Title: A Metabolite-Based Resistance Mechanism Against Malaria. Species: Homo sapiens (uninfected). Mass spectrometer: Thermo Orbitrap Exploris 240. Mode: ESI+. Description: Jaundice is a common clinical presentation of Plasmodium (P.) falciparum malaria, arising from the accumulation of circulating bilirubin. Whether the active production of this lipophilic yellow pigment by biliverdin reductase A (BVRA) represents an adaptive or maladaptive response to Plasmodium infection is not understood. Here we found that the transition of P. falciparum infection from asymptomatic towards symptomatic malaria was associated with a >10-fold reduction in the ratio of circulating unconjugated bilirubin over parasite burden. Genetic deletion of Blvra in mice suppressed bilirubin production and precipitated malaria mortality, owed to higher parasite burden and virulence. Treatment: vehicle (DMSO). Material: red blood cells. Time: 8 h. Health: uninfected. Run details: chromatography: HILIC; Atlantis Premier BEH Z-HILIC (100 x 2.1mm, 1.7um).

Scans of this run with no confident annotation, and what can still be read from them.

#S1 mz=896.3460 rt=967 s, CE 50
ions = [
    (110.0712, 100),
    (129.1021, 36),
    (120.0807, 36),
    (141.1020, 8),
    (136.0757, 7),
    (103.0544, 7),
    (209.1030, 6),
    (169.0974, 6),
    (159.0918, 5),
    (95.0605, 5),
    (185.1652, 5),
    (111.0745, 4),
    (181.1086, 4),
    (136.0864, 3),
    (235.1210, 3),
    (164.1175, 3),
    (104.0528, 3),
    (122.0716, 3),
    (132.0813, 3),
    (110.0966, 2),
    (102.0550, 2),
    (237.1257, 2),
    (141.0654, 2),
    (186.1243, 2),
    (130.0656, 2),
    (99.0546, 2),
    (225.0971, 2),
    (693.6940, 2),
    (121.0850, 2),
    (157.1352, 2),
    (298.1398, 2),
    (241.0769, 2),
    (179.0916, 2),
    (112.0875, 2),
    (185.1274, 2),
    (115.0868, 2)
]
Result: Low-mass fragments fit 169.0974 C8H13N2O2+, 159.0918 C10H11N2+, 141.1020 C7H13N2O+, 136.0757 C8H10NO+, 129.1021 C6H13N2O+, 120.0807 C8H10N+, 110.0712 C5H8N3+, 103.0544 C8H7+. Possible markers: 120.0807 (phenylalanine immonium), 110.0712 (histidine immonium). The spectrum may be mixed.

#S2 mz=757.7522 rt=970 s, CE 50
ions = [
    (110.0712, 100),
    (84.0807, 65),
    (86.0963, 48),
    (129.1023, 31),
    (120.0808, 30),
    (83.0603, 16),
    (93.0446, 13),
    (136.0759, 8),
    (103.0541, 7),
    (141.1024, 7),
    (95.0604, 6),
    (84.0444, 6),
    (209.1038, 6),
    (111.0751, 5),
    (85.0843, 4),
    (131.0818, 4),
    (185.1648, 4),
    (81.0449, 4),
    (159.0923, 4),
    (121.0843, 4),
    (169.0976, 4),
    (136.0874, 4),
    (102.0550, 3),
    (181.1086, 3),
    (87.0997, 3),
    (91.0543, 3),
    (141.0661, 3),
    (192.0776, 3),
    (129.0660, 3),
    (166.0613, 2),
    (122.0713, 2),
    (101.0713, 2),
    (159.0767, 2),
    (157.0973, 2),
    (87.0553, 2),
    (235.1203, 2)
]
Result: Low-mass fragments fit 141.1024 C7H13N2O+, 136.0759 C8H10NO+, 129.1023 C6H13N2O+, 120.0808 C8H10N+, 110.0712 C5H8N3+, 103.0541 C8H7+, 95.0604 C5H7N2+, 93.0446 C5H5N2+, 86.0963 C5H12N+, 84.0807 C5H10N+, 84.0444 C4H6NO+, 83.0603 C4H7N2+. Possible markers: 120.0808 (phenylalanine immonium), 110.0712 (histidine immonium), 86.0963 (leucine or isoleucine immonium). The spectrum may be mixed.

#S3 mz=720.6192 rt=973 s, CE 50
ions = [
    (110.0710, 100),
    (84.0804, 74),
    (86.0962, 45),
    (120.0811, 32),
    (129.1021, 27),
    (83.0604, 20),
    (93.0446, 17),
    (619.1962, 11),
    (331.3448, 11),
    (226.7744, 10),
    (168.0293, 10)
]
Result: Low-mass fragments fit 129.1021 C6H13N2O+, 120.0811 C8H10N+, 110.0710 C5H8N3+, 93.0446 C5H5N2+, 86.0962 C5H12N+, 84.0804 C5H10N+, 83.0604 C4H7N2+. Possible markers: 120.0811 (phenylalanine immonium), 110.0710 (histidine immonium), 86.0962 (leucine or isoleucine immonium). The spectrum may be mixed.

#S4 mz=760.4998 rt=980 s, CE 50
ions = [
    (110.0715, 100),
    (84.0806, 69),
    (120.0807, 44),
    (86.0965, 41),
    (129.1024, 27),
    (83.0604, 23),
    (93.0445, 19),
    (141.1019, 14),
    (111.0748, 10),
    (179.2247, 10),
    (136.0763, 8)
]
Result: Low-mass fragments fit 141.1019 C7H13N2O+, 129.1024 C6H13N2O+, 120.0807 C8H10N+, 110.0715 C5H8N3+, 93.0445 C5H5N2+, 86.0965 C5H12N+, 84.0806 C5H10N+, 83.0604 C4H7N2+. Possible markers: 120.0807 (phenylalanine immonium), 110.0715 (histidine immonium), 86.0965 (leucine or isoleucine immonium). The spectrum may be mixed.

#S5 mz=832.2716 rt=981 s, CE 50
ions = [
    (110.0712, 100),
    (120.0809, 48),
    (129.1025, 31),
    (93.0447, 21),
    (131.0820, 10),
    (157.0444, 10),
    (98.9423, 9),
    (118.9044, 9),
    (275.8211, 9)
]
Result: Low-mass fragments fit 129.1025 C6H13N2O+, 120.0809 C8H10N+, 110.0712 C5H8N3+, 93.0447 C5H5N2+. Possible markers: 120.0809 (phenylalanine immonium), 110.0712 (histidine immonium). The spectrum may be mixed.

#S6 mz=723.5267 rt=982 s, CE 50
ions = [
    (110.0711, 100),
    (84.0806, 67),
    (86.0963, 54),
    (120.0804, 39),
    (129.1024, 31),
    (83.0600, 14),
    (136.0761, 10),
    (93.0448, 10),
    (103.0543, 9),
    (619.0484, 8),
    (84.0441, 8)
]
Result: Tentative formulas, best first: C39H71N4O8+, score 0.08. Low-mass fragments fit 129.1024 C6H13N2O+, 120.0804 C8H10N+, 110.0711 C5H8N3+, 103.0543 C8H7+, 93.0448 C5H5N2+, 86.0963 C5H12N+, 84.0806 C5H10N+, 84.0441 C4H6NO+, 83.0600 C4H7N2+. Possible markers: 120.0804 (phenylalanine immonium), 110.0711 (histidine immonium), 86.0963 (leucine or isoleucine immonium). The spectrum may be mixed.

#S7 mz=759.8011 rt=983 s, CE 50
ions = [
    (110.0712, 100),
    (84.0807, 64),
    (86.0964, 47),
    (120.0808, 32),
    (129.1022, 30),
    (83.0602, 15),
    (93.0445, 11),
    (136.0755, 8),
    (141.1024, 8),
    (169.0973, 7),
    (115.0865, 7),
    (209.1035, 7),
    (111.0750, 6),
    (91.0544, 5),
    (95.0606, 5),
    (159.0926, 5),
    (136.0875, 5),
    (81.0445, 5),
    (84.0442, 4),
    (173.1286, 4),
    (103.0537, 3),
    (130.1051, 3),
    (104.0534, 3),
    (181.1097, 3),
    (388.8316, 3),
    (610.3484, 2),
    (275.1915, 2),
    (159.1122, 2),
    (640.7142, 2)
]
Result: Low-mass fragments fit 169.0973 C8H13N2O2+, 141.1024 C7H13N2O+, 136.0755 C8H10NO+, 129.1022 C6H13N2O+, 120.0808 C8H10N+, 115.0865 C5H11N2O+, 110.0712 C5H8N3+, 93.0445 C5H5N2+, 91.0544 C7H7+, 86.0964 C5H12N+, 84.0807 C5H10N+, 83.0602 C4H7N2+. Possible markers: 120.0808 (phenylalanine immonium), 110.0712 (histidine immonium), 86.0964 (leucine or isoleucine immonium). The spectrum may be mixed.

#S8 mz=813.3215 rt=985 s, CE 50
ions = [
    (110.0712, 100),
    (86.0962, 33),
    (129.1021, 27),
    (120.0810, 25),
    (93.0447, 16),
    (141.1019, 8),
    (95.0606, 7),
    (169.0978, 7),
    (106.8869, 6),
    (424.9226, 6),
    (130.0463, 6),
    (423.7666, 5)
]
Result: Low-mass fragments fit 141.1019 C7H13N2O+, 129.1021 C6H13N2O+, 120.0810 C8H10N+, 110.0712 C5H8N3+, 95.0606 C5H7N2+, 93.0447 C5H5N2+, 86.0962 C5H12N+. Possible markers: 120.0810 (phenylalanine immonium), 110.0712 (histidine immonium), 86.0962 (leucine or isoleucine immonium). The spectrum may be mixed.

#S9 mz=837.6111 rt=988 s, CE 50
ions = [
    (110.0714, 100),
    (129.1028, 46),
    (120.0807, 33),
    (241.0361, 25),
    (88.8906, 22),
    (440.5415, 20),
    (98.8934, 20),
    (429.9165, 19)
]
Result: Low-mass fragments fit 120.0807 C8H10N+, 110.0714 C5H8N3+. Possible markers: 120.0807 (phenylalanine immonium), 110.0714 (histidine immonium). The spectrum may be mixed.

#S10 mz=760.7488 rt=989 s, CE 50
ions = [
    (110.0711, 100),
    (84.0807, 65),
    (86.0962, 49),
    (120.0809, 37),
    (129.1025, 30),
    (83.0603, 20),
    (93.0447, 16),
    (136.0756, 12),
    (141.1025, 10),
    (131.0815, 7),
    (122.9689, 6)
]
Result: Low-mass fragments fit 141.1025 C7H13N2O+, 136.0756 C8H10NO+, 131.0815 C5H11N2O2+, 129.1025 C6H13N2O+, 120.0809 C8H10N+, 110.0711 C5H8N3+, 93.0447 C5H5N2+, 86.0962 C5H12N+, 84.0807 C5H10N+, 83.0603 C4H7N2+. Possible markers: 120.0809 (phenylalanine immonium), 110.0711 (histidine immonium), 86.0962 (leucine or isoleucine immonium). The spectrum may be mixed.

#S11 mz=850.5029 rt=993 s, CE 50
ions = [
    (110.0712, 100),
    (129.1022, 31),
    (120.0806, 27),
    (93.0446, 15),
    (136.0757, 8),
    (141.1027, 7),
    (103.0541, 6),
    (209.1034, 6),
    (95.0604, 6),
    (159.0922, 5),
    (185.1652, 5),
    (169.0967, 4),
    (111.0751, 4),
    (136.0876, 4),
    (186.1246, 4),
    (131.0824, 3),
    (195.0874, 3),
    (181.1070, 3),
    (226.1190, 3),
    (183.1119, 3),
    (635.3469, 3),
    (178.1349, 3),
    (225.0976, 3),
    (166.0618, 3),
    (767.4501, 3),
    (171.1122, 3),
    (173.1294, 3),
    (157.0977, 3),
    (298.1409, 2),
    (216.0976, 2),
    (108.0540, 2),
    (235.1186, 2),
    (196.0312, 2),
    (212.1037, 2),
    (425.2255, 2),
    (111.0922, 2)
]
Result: Low-mass fragments fit 136.0757 C8H10NO+, 129.1022 C6H13N2O+, 120.0806 C8H10N+, 110.0712 C5H8N3+, 103.0541 C8H7+, 95.0604 C5H7N2+, 93.0446 C5H5N2+. Possible markers: 120.0806 (phenylalanine immonium), 110.0712 (histidine immonium).

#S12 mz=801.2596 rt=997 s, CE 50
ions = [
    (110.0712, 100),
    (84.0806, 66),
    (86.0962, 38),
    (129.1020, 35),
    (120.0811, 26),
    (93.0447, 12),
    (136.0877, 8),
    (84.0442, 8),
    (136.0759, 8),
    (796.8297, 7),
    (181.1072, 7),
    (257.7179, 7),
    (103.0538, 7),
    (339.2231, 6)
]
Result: Low-mass fragments fit 136.0759 C8H10NO+, 129.1020 C6H13N2O+, 120.0811 C8H10N+, 110.0712 C5H8N3+, 103.0538 C8H7+, 93.0447 C5H5N2+, 86.0962 C5H12N+, 84.0806 C5H10N+, 84.0442 C4H6NO+. Possible markers: 120.0811 (phenylalanine immonium), 110.0712 (histidine immonium), 86.0962 (leucine or isoleucine immonium). The spectrum may be mixed.

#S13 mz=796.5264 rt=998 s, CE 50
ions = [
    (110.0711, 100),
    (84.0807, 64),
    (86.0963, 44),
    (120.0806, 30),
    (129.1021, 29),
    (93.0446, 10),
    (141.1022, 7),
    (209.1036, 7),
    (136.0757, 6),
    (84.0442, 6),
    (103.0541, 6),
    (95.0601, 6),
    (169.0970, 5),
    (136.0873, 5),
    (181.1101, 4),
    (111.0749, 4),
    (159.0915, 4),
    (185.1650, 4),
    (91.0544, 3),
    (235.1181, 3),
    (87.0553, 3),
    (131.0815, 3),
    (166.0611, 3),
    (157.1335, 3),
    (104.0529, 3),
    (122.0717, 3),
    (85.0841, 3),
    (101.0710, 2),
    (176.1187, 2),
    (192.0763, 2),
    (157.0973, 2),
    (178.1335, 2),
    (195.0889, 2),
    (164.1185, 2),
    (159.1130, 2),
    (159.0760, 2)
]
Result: Low-mass fragments fit 169.0970 C8H13N2O2+, 141.1022 C7H13N2O+, 136.0757 C8H10NO+, 129.1021 C6H13N2O+, 120.0806 C8H10N+, 110.0711 C5H8N3+, 103.0541 C8H7+, 95.0601 C5H7N2+, 93.0446 C5H5N2+, 86.0963 C5H12N+, 84.0807 C5H10N+, 84.0442 C4H6NO+. Possible markers: 120.0806 (phenylalanine immonium), 110.0711 (histidine immonium), 86.0963 (leucine or isoleucine immonium). The spectrum may be mixed.

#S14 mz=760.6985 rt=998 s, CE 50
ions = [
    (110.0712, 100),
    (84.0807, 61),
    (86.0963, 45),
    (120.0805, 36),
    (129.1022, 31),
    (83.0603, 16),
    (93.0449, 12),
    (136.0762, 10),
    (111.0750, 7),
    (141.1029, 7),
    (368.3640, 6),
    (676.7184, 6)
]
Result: Low-mass fragments fit 129.1022 C6H13N2O+, 120.0805 C8H10N+, 110.0712 C5H8N3+, 93.0449 C5H5N2+, 86.0963 C5H12N+, 84.0807 C5H10N+, 83.0603 C4H7N2+. Possible markers: 120.0805 (phenylalanine immonium), 110.0712 (histidine immonium), 86.0963 (leucine or isoleucine immonium).

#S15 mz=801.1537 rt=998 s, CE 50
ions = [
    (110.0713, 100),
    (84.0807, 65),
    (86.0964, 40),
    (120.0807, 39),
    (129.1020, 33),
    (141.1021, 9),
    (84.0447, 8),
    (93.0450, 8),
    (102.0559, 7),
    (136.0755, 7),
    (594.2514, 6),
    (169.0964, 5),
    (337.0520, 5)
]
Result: Low-mass fragments fit 141.1021 C7H13N2O+, 136.0755 C8H10NO+, 129.1020 C6H13N2O+, 120.0807 C8H10N+, 110.0713 C5H8N3+, 93.0450 C5H5N2+, 86.0964 C5H12N+, 84.0807 C5H10N+, 84.0447 C4H6NO+. Possible markers: 120.0807 (phenylalanine immonium), 110.0713 (histidine immonium), 86.0964 (leucine or isoleucine immonium). The spectrum may be mixed.

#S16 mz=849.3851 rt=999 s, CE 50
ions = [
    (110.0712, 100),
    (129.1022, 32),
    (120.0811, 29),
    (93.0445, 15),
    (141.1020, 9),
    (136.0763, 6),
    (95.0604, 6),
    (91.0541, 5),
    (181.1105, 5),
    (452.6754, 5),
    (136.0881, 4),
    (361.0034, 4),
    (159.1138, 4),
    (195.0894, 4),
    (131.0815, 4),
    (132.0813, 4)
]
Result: Low-mass fragments fit 141.1020 C7H13N2O+, 129.1022 C6H13N2O+, 120.0811 C8H10N+, 110.0712 C5H8N3+, 95.0604 C5H7N2+, 93.0445 C5H5N2+, 91.0541 C7H7+. Possible markers: 120.0811 (phenylalanine immonium), 110.0712 (histidine immonium). The spectrum may be mixed.
